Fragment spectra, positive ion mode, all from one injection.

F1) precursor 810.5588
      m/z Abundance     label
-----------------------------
  447.347         4
  291.232        15 C19H31O2+
  247.206        14 C17H27O+
  177.113        11 C8H17O4+
  175.097         4
  165.092         4 C10H13O2+
  149.096         4 C10H13O+
  147.081         8 C10H11O+
  133.086        52 C6H13O3+
  131.071         7 C6H11O3+
  121.065        10  C8H9O+
   89.060       100 C4H9O2+
   87.044        30 C4H7O2+
   85.101        21  C6H13+
   73.065         4
   71.086        31  C5H11+
   57.070        13   C4H9+
Tentatively CCCCCCCCCc1ccc(OCCOCCOCCOCCOCCOCCOCCOCCOCCOCCOCCOCCOCCO)cc1 or a related isomer (C41H76O14, [M+NH4]+). Estimated probability 0.52. Retention 406 s.
Candidates for C41H76O14 [M+NH4]+, with the chance of each: CCCCCCCCCc1ccc(OCCOCCOCCOCCOCCOCCOCCOCCOCCOCCOCCOCCOCCO)cc1 23%; CCCCCCC(C)(C)c1ccc(OCCOCCOCCOCCOCCOCCOCCOCCOCCOCCOCCOCCOCCO)cc1 5%; CCC(C)CCC(CC)c1ccc(OCCOCCOCCOCCOCCOCCOCCOCCOCCOCCOCCOCCOCCO)cc1 5%; CCCCCC(C)(CC)c1ccc(OCCOCCOCCOCCOCCOCCOCCOCCOCCOCCOCCOCCOCCO)cc1 3%; something else 64%

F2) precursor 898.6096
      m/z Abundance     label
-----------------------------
  447.348         5 C28H47O4+
  291.232        15 C19H31O2+
  247.206        15 C17H27O+
  177.113        12 C8H17O4+
  175.097         4 C8H15O4+
  165.091         4 C10H13O2+
  163.112         4 C11H15O+
  149.096         6 C10H13O+
  147.081         9 C10H11O+
  135.081         4
  133.086        56 C6H13O3+
  131.071         9 C6H11O3+
  121.065        12  C8H9O+
   89.060       100 C4H9O2+
   87.044        37 C4H7O2+
   85.101        17  C6H13+
   71.086        29  C5H11+
   57.070        15   C4H9+
Tentatively CCCCCCCCCc1ccc(OCCOCCOCCOCCOCCOCCOCCOCCOCCOCCOCCOCCOCCOCCOCCO)cc1 or a related isomer (C45H84O16, [M+NH4]+). Estimated probability 0.52. Retention 406 s.
Candidates for C45H84O16 [M+NH4]+, with the chance of each: CCCCCCCCCc1ccc(OCCOCCOCCOCCOCCOCCOCCOCCOCCOCCOCCOCCOCCOCCOCCO)cc1 39%; CCC(C)CCC(CC)c1ccc(OCCOCCOCCOCCOCCOCCOCCOCCOCCOCCOCCOCCOCCOCCOCCO)cc1 4%; something else 57%

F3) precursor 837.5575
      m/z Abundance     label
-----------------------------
  447.347         6 C28H47O4+
  291.232        15 C19H31O2+
  247.206        14 C17H27O+
  177.112        10 C8H17O4+
  175.098         5 C8H15O4+
  149.096         6 C10H13O+
  147.081         8 C10H11O+
  133.086        50 C6H13O3+
  131.071        10 C6H11O3+
  121.065        12  C8H9O+
   95.049        11  C6H7O+
   93.070         5   C7H9+
   91.054         7   C7H7+
   89.060       100 C4H9O2+
   87.044        43 C4H7O2+
   85.101        18  C6H13+
   71.086        27  C5H11+
   57.070        12   C4H9+
Tentatively CCCCCCCCCc1ccc(OCCOCCOCCOCCOCCOCCOCCOCCOCCOCCOCCOCCOCCOCCO)cc1 or a related isomer (C43H80O15, [M+H]+). Likely class: Phenol ethers. Estimated probability 0.51. Retention 407 s.
Candidates for C43H80O15 [M+H]+, with the chance of each: CCCCCCCCCc1ccc(OCCOCCOCCOCCOCCOCCOCCOCCOCCOCCOCCOCCOCCOCCO)cc1 42%; CCC(C)CCC(CC)c1ccc(OCCOCCOCCOCCOCCOCCOCCOCCOCCOCCOCCOCCOCCOCCO)cc1 3%; something else 55%

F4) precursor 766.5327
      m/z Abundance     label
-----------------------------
  447.348         4
  291.232        18 C19H31O2+
  247.206        17 C17H27O+
  177.113        13 C8H17O4+
  175.097         4
  165.092         5 C10H13O2+
  149.096         4 C10H13O+
  147.081         9 C10H11O+
  133.086        54 C6H13O3+
  131.071         8 C6H11O3+
  121.065        12  C8H9O+
   89.060       100 C4H9O2+
   87.044        27 C4H7O2+
   85.101        19  C6H13+
   73.065         3
   71.086        33  C5H11+
   57.070        15   C4H9+
Tentatively CCCCCCCCCc1ccc(OCCOCCOCCOCCOCCOCCOCCOCCOCCOCCOCCOCCO)cc1 or a related isomer (C39H72O13, [M+NH4]+). Estimated probability 0.52. Retention 407 s.
Candidates for C39H72O13 [M+NH4]+, with the chance of each: CCCCCCCCCc1ccc(OCCOCCOCCOCCOCCOCCOCCOCCOCCOCCOCCOCCO)cc1 33%; CCCCCCC(C)(C)c1ccc(OCCOCCOCCOCCOCCOCCOCCOCCOCCOCCOCCOCCO)cc1 4%; something else 63%

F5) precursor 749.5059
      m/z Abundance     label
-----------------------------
  447.347         5
  291.232        16 C19H31O2+
  247.206        17 C17H27O+
  177.113         9 C8H17O4+
  175.098         3
  165.092         5 C10H13O2+
  149.097         7 C10H13O+
  147.081         9 C10H11O+
  133.086        49 C6H13O3+
  131.071         8 C6H11O3+
  121.065        14  C8H9O+
   93.070         3
   89.060       100 C4H9O2+
   87.044        34 C4H7O2+
   85.101        20  C6H13+
   73.065         4
   71.086        32  C5H11+
   57.070        15   C4H9+
Tentatively CCCCCCCCCc1ccc(OCCOCCOCCOCCOCCOCCOCCOCCOCCOCCOCCOCCO)cc1 or a related isomer (C39H72O13, [M+H]+). Estimated probability 0.52. Retention 407 s.
Candidates for C39H72O13 [M+H]+, with the chance of each: CCCCCCCCCc1ccc(OCCOCCOCCOCCOCCOCCOCCOCCOCCOCCOCCOCCO)cc1 38%; something else 62%

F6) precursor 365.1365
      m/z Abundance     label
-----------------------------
  365.137       100 precursor
  243.100         4 C13H16NaO3+
  193.086         1
  155.071         3 C8H11O3+
  149.060        25 C9H9O2+
  127.076        11 C7H11O2+
  105.034        12  C7H5O+
   95.086         1
   89.060         3
   71.086         2  C5H11+
   69.034         2  C4H5O+
   57.070         2   C4H9+
Ion formula probably C20H22NaO5+. Estimated probability 0.51. Retention 408 s.

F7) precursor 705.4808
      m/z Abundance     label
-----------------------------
  705.471         4 precursor
  447.349         5
  291.233        14 C19H31O2+
  247.206        15 C17H27O+
  177.113        10 C8H17O4+
  165.091         5 C10H13O2+
  149.097         5 C10H13O+
  147.081         8 C10H11O+
  133.086        49 C6H13O3+
  131.071         7 C6H11O3+
  121.065        16  C8H9O+
   89.060       100 C4H9O2+
   87.044        30 C4H7O2+
   85.101        18  C6H13+
   73.065         3
   73.029         4 C3H5O2+
   71.086        31  C5H11+
   57.070        17   C4H9+
Tentatively CCCCCCCCCc1ccc(OCCOCCOCCOCCOCCOCCOCCOCCOCCOCCOCCO)cc1 or a related isomer (C37H68O12, [M+H]+). Likely class: Phenol ethers. Estimated probability 0.52. Retention 408 s.
Candidates for C37H68O12 [M+H]+, with the chance of each: CCCCCCCCCc1ccc(OCCOCCOCCOCCOCCOCCOCCOCCOCCOCCOCCO)cc1 30%; something else 70%

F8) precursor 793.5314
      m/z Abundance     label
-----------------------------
  447.349         6
  291.232        15 C19H31O2+
  247.206        13 C17H27O+
  177.113         9 C8H17O4+
  165.092         5 C10H13O2+
  149.096         8 C10H13O+
  147.081        10 C10H11O+
  133.086        53 C6H13O3+
  131.071        10 C6H11O3+
  121.065        12  C8H9O+
   93.070         5   C7H9+
   91.054         4   C7H7+
   89.060       100 C4H9O2+
   87.044        39 C4H7O2+
   85.102        19  C6H13+
   73.065         5  C4H9O+
   71.086        30  C5H11+
   57.070        13   C4H9+
Tentatively CCCCCCCCCc1ccc(OCCOCCOCCOCCOCCOCCOCCOCCOCCOCCOCCOCCOCCO)cc1 or a related isomer (C41H76O14, [M+H]+). Likely class: Phenol ethers. Estimated probability 0.52. Retention 408 s.
Candidates for C41H76O14 [M+H]+, with the chance of each: CCCCCCCCCc1ccc(OCCOCCOCCOCCOCCOCCOCCOCCOCCOCCOCCOCCOCCO)cc1 31%; CCC(C)CCC(CC)c1ccc(OCCOCCOCCOCCOCCOCCOCCOCCOCCOCCOCCOCCOCCO)cc1 5%; CCCCCCC(C)(C)c1ccc(OCCOCCOCCOCCOCCOCCOCCOCCOCCOCCOCCOCCOCCO)cc1 3%; something else 61%

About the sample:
Organism or sample type: Homo sapiens
Acquired on: Q Exactive
Study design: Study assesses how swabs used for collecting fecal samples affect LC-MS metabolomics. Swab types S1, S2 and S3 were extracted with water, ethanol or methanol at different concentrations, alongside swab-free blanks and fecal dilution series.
Method: C18 RP-UHPLC Q Exactive positive
Swab type: S2
Material: feces
Extract: 90% methanol
Title: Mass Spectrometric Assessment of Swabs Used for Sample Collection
Tags: Swab, metabolomics, GNPS, feces
MassIVE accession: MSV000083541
